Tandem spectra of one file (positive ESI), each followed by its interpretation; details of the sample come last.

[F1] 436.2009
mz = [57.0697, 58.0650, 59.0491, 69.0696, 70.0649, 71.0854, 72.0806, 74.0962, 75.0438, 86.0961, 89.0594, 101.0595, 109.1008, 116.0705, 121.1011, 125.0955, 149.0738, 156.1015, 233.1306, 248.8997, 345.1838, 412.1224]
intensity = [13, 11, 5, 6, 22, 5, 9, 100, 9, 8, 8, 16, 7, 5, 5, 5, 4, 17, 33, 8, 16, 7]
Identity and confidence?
By mass alone: 156.1015 C8H14NO2+, 125.0955 C8H13O+, 109.1008 C8H13+, 101.0595 C5H9O2+, 89.0594 C4H9O2+, 86.0961 C5H12N+, 75.0438 C3H7O2+, 74.0962 C4H12N+, 72.0806 C4H10N+, 70.0649 C4H8N+, 69.0696 C5H9+, 58.0650 C3H8N+, 57.0697 C4H9+. Often a marker: 70.0649 (proline immonium); isomers are possible. It comes off at 12.6 min.

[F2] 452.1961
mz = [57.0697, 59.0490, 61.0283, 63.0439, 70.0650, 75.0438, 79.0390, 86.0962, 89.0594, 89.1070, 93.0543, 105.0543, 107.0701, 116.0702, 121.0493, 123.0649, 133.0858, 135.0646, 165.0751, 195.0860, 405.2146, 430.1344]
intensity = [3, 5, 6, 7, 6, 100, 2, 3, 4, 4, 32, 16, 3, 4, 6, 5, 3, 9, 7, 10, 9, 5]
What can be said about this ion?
Formula candidates: C15H34NO14+ (88% of fragment height). By mass alone: 165.0751 C6H13O5+, 135.0646 C5H11O4+, 123.0649 C4H11O4+, 121.0493 C4H9O4+, 105.0543 C4H9O3+, 93.0543 C3H9O3+, 75.0438 C3H7O2+, 70.0650 C4H8N+, 63.0439 C2H7O2+, 61.0283 C2H5O2+, 59.0490 C3H7O+. It comes off at 12.4 min.

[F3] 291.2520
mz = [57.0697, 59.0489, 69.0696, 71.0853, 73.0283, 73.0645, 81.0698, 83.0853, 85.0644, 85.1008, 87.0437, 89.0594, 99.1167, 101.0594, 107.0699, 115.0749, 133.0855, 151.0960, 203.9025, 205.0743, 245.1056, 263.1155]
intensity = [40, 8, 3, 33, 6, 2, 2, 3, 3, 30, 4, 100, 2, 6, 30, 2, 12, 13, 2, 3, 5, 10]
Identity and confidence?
Tentatively 2-[2-(2-decoxyethoxy)ethoxy]ethanol, CCCCCCCCCCOCCOCCOCCO or a related isomer (C16H34O4, [M+H]+). Likely class: Organooxygen compounds. It comes off at 12.0 min.
Candidates for C16H34O4 [M+H]+, with the chance of each: 2-[2-(2-decoxyethoxy)ethoxy]ethanol, CCCCCCCCCCOCCOCCOCCO: 0.55; 2-[2-(2-decan-2-yloxyethoxy)ethoxy]ethanol, CCCCCCCCC(C)OCCOCCOCCO: 0.04; none of these: 0.41
Annotated peaks: m/z 151.0960 C6H15O4+; m/z 107.0699 C4H11O3+; m/z 101.0594 C5H9O2+; m/z 87.0437 C4H7O2+; m/z 85.1008 C6H13+; m/z 73.0283 C3H5O2+; m/z 71.0853 C5H11+; m/z 59.0489 C3H7O+; m/z 57.0697 C4H9+

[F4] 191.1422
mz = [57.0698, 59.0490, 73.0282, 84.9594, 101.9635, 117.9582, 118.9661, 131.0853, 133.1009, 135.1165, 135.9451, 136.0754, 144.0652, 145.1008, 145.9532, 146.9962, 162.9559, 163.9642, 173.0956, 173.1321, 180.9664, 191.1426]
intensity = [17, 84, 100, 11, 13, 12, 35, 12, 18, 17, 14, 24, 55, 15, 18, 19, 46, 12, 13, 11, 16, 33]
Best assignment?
Ion formula probably C13H19O+. Much of the strong signal is not assigned to this ion. It comes off at 11.9 min.

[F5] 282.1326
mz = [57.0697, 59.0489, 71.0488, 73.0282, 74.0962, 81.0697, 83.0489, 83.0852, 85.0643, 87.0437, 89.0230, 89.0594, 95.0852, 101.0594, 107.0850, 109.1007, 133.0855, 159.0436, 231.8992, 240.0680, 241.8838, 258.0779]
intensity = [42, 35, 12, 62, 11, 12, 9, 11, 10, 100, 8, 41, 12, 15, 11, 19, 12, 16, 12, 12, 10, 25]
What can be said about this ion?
C14H20NO5+; most likely C14H19NO5 as [M+H]+. No structure assigned. It comes off at 12.0 min.
Annotated peaks: m/z 133.0855 C6H13O3+; m/z 109.1007 C8H13+; m/z 107.0850 C8H11+; m/z 101.0594 C5H9O2+; m/z 95.0852 C7H11+; m/z 89.0594 C4H9O2+; m/z 89.0230 C3H5O3+; m/z 87.0437 C4H7O2+; m/z 85.0643 C5H9O+; m/z 83.0852 C6H11+; m/z 83.0489 C5H7O+; m/z 81.0697 C6H9+; m/z 74.0962 C4H12N+; m/z 73.0282 C3H5O2+; m/z 71.0488 C4H7O+; m/z 59.0489 C3H7O+; m/z 57.0697 C4H9+

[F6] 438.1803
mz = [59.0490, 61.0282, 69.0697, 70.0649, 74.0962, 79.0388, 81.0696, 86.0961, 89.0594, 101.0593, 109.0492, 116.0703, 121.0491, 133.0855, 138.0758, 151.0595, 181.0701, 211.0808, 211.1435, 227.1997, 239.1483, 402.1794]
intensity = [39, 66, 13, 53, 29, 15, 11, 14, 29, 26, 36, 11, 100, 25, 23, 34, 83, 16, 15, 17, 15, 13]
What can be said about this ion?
By mass alone: 151.0595 C5H11O5+, 133.0855 C6H13O3+, 121.0491 C4H9O4+, 116.0703 C5H10NO2+, 109.0492 C3H9O4+, 101.0593 C5H9O2+, 89.0594 C4H9O2+, 86.0961 C5H12N+, 81.0696 C6H9+, 79.0388 C2H7O3+, 74.0962 C4H12N+, 70.0649 C4H8N+, 69.0697 C5H9+, 61.0282 C2H5O2+, 59.0490 C3H7O+. Often a marker: 133.0855 (polyethylene glycol unit), 89.0594 (polyethylene glycol unit), 70.0649 (proline immonium); isomers are possible. It comes off at 12.5 min.

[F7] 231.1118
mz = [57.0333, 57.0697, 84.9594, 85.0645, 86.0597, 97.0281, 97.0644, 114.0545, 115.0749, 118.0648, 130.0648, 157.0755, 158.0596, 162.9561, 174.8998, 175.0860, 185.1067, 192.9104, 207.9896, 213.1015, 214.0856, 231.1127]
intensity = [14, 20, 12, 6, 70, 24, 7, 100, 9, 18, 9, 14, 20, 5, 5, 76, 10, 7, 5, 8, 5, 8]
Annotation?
Tentatively N-[2-(1H-indol-3-yl)-2-oxoethyl]propanamide, CCC(=O)NCC(=O)c1c[nH]c2ccccc12 or a related isomer (C13H14N2O2, [M+H]+). Likely class: Indoles and derivatives. It comes off at 12.0 min.
Candidates for C13H14N2O2 [M+H]+, with the chance of each: N-[2-(1H-indol-3-yl)-2-oxoethyl]propanamide, CCC(=O)NCC(=O)c1c[nH]c2ccccc12: 0.26; none of these: 0.74
Annotated peaks: m/z 231.1127 C13H15N2O2+ precursor; m/z 214.0856 C13H12NO2+; m/z 213.1015 C13H13N2O+; m/z 185.1067 C12H13N2+; m/z 175.0860 C10H11N2O+; m/z 158.0596 C10H8NO+; m/z 157.0755 C10H9N2+; m/z 130.0648 C9H8N+; m/z 118.0648 C8H8N+; m/z 115.0749 C6H11O2+; m/z 114.0545 C5H8NO2+; m/z 97.0644 C6H9O+; m/z 97.0281 C5H5O2+; m/z 86.0597 C4H8NO+; m/z 85.0645 C5H9O+; m/z 57.0697 C4H9+; m/z 57.0333 C3H5O+

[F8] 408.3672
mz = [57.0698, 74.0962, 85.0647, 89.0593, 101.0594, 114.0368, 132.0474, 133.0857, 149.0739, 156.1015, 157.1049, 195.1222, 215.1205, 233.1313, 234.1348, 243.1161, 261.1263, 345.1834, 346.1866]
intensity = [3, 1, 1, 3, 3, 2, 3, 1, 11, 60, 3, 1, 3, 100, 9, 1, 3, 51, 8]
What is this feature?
Ion formula probably C22H50NO5+. Much of the strong signal is not assigned to this ion. It comes off at 11.9 min.

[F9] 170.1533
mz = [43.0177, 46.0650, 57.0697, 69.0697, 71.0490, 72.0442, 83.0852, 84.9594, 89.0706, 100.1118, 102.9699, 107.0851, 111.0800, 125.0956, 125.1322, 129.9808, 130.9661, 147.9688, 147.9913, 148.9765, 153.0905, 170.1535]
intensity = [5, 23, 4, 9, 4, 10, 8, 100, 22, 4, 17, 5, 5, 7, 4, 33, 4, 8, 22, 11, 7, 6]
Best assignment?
Ion formula C10H20NO+; adduct and structure open. Much of the strong signal is not assigned to this ion. It comes off at 12.2 min.

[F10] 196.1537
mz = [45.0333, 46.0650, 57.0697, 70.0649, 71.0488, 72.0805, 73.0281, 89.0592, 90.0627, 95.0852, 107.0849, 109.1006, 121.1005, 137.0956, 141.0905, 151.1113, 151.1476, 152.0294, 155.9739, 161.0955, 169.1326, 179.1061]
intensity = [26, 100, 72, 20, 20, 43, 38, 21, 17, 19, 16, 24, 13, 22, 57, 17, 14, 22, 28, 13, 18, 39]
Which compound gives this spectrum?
Ion formula probably C8H22NO4+. The call may need more than this one scan. It comes off at 12.3 min.
Annotated peaks: m/z 107.0849 C8H11+; m/z 95.0852 C7H11+; m/z 89.0592 C4H9O2+; m/z 73.0281 C3H5O2+; m/z 71.0488 C4H7O+; m/z 57.0697 C4H9+; m/z 45.0333 C2H5O+

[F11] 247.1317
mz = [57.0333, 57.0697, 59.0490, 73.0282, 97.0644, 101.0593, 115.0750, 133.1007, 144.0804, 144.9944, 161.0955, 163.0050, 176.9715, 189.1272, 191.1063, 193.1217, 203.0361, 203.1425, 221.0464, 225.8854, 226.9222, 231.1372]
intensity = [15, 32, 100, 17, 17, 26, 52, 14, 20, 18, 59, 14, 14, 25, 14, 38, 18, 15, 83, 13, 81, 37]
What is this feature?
Ion formula probably C15H19O3+. It comes off at 12.1 min.
Annotated peaks: m/z 203.1425 C14H19O+; m/z 193.1217 C12H17O2+; m/z 191.1063 C12H15O2+; m/z 189.1272 C13H17O+; m/z 161.0955 C11H13O+; m/z 133.1007 C10H13+; m/z 115.0750 C6H11O2+; m/z 101.0593 C5H9O2+; m/z 97.0644 C6H9O+; m/z 73.0282 C3H5O2+; m/z 59.0490 C3H7O+; m/z 57.0697 C4H9+; m/z 57.0333 C3H5O+

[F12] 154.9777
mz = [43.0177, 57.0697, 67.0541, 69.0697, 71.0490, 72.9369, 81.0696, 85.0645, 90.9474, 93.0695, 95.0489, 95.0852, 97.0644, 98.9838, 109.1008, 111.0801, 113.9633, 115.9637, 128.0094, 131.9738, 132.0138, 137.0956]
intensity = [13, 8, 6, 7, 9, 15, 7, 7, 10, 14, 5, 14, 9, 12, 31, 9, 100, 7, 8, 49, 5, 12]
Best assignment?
Probably not a sample metabolite as such: iron adduct ion, FeC3H5N3O+. It comes off at 12.5 min.

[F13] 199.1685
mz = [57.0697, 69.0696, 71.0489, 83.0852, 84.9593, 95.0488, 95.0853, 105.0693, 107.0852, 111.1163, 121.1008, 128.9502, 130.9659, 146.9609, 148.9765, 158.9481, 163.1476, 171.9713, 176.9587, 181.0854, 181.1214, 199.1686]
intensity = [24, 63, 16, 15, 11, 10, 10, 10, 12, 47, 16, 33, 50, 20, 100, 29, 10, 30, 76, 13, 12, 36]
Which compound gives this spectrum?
C12H23O2+; most likely C12H22O2 as [M+H]+. No structure assigned. Much of the strong signal is not assigned to this ion. It comes off at 12.3 min.

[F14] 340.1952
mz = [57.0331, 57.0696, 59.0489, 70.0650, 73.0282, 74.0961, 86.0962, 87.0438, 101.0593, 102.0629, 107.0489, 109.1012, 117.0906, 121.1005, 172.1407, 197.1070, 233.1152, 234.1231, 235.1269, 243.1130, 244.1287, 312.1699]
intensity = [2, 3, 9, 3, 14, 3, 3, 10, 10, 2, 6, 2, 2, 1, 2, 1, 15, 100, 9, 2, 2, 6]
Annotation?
By mass alone: 107.0489 C7H7O+, 101.0593 C5H9O2+, 87.0438 C4H7O2+, 73.0282 C3H5O2+, 59.0489 C3H7O+. It comes off at 12.0 min.

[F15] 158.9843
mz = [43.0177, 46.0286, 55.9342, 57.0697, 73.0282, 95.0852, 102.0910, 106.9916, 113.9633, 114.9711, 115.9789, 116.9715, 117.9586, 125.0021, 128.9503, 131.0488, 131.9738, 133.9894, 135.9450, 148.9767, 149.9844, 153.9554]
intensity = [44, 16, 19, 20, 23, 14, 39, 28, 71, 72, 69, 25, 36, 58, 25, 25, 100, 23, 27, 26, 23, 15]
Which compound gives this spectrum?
Probably not a sample metabolite as such: iron adduct ion, FeC3H7N2O2+. It comes off at 12.4 min.

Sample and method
Species: Archangium primigenium
MS platform: Orbitrap Fusion
Sample metadata: method: Orbitrap Fusion
Data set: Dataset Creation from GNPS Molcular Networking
Tags: Archangium
